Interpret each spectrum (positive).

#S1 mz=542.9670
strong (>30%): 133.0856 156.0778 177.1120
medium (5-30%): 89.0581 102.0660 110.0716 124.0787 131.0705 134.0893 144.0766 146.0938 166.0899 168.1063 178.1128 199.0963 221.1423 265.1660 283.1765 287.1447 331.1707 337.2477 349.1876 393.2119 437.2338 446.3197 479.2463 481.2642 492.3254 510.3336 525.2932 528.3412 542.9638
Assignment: Small ions: 133.0856 C6H13O3+, 131.0705 C6H11O3+. No confident formula. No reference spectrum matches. It comes off at 159 s.

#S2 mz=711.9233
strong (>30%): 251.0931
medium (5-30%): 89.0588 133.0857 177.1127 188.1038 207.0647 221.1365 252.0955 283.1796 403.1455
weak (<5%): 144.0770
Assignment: Small ions: 133.0857 C6H13O3+, 89.0588 C4H9O2+. No confident formula. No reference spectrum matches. It comes off at 153 s.

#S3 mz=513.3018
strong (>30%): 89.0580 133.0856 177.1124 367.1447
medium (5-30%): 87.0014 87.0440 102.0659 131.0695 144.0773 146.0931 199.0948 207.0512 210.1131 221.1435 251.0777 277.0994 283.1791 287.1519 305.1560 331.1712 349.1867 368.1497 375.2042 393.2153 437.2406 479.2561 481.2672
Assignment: Small ions: 133.0856 C6H13O3+, 87.0440 C4H7O2+. No confident formula. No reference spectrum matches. It comes off at 157 s.

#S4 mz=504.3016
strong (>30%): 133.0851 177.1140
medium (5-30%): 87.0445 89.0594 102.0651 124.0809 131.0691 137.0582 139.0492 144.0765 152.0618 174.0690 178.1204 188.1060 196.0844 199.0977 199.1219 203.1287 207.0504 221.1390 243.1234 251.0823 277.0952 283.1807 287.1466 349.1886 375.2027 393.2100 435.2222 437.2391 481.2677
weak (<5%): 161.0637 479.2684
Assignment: Small ions: 139.0492 C6H7N2O2+, 102.0651 C3H8N3O+, 89.0594 C4H9O2+, 87.0445 C4H7O2+. No confident formula. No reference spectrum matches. It comes off at 156 s.

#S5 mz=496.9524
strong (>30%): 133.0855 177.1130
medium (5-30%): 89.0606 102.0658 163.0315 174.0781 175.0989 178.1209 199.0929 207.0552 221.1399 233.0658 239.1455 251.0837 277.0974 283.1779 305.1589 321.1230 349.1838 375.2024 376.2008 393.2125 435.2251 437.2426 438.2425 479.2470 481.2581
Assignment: Small ions: 133.0855 C6H13O3+, 102.0658 C3H8N3O+. No confident formula. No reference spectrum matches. It comes off at 155 s.

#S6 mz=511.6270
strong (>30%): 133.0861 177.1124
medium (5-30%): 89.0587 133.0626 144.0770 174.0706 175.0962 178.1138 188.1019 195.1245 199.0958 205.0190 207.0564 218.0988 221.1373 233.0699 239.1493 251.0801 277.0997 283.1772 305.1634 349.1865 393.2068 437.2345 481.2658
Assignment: Small ions: 133.0861 C6H13O3+, 89.0587 C4H9O2+. No confident formula. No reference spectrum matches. It comes off at 156 s.

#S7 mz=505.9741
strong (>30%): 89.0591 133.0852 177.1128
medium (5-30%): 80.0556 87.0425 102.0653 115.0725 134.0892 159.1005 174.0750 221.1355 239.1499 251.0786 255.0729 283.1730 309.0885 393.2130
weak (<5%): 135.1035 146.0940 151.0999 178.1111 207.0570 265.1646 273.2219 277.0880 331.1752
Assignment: Small ions: 102.0653 C3H8N3O+, 89.0591 C4H9O2+. No confident formula. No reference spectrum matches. It comes off at 157 s.

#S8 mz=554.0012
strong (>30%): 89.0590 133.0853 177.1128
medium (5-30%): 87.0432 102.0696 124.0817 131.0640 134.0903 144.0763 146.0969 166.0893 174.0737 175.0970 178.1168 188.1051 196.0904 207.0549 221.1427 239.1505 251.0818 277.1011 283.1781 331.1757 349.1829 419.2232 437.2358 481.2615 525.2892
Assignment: Small ions: 133.0853 C6H13O3+, 89.0590 C4H9O2+, 87.0432 C4H7O2+. No confident formula. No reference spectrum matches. It comes off at 160 s.

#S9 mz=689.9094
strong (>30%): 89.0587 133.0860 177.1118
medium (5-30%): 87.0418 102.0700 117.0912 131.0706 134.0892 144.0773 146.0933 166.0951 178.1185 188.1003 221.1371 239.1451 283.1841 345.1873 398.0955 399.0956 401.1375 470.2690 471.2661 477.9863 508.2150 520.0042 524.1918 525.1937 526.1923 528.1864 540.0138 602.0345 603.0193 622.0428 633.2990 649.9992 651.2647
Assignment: Small ions: 133.0860 C6H13O3+, 131.0706 C6H11O3+, 117.0912 C6H13O2+, 89.0587 C4H9O2+. No confident formula. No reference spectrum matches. It comes off at 152 s.

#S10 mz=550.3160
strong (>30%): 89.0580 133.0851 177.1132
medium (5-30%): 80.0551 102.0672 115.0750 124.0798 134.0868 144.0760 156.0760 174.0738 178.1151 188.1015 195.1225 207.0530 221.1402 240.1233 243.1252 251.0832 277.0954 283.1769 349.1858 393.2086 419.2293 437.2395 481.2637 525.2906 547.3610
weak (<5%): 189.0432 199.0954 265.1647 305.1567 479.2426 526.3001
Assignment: Small ions: 156.0760 C6H10N3O2+, 144.0760 C5H10N3O2+, 115.0750 C6H11O2+. No confident formula. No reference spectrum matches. It comes off at 160 s.

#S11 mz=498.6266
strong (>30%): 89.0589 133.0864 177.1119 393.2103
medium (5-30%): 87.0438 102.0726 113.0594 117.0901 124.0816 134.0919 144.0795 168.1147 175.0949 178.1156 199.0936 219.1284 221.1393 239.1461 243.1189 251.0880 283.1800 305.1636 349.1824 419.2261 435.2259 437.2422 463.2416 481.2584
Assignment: Small ions: 144.0795 C10H10N+, 113.0594 C6H9O2+, 89.0589 C4H9O2+, 87.0438 C4H7O2+. No confident formula. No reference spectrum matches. It comes off at 156 s.

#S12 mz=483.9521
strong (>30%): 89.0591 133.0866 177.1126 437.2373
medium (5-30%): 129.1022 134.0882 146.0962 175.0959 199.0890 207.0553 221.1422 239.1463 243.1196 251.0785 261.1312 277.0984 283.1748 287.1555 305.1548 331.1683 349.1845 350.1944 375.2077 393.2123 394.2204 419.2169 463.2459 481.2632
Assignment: Small ions: 146.0962 C10H12N+, 129.1022 C6H13N2O+, 89.0591 C4H9O2+. No confident formula. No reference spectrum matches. It comes off at 154 s.

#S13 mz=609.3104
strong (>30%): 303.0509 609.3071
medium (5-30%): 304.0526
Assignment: No confident formula. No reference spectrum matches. It comes off at 56 s.

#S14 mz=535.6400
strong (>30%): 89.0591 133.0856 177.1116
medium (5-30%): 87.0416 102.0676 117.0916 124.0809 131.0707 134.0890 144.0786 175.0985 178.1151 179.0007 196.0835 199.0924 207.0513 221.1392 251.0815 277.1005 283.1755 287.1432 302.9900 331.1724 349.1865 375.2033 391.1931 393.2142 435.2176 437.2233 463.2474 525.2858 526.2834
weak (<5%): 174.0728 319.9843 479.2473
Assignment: Small ions: 133.0856 C6H13O3+, 89.0591 C4H9O2+. No confident formula. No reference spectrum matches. It comes off at 159 s.

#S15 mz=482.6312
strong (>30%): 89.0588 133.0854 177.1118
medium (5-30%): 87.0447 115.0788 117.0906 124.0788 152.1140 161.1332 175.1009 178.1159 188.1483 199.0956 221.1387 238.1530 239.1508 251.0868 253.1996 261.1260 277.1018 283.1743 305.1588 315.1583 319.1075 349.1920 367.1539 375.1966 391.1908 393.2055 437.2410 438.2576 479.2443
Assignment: Small ions: 133.0854 C6H13O3+, 117.0906 C6H13O2+, 89.0588 C4H9O2+. No confident formula. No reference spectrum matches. It comes off at 155 s.

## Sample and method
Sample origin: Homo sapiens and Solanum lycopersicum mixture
Acquired on: maXis
Extract: 70/30 methanol/water, SPE Oasis HLB
Serum percent: 40
Material: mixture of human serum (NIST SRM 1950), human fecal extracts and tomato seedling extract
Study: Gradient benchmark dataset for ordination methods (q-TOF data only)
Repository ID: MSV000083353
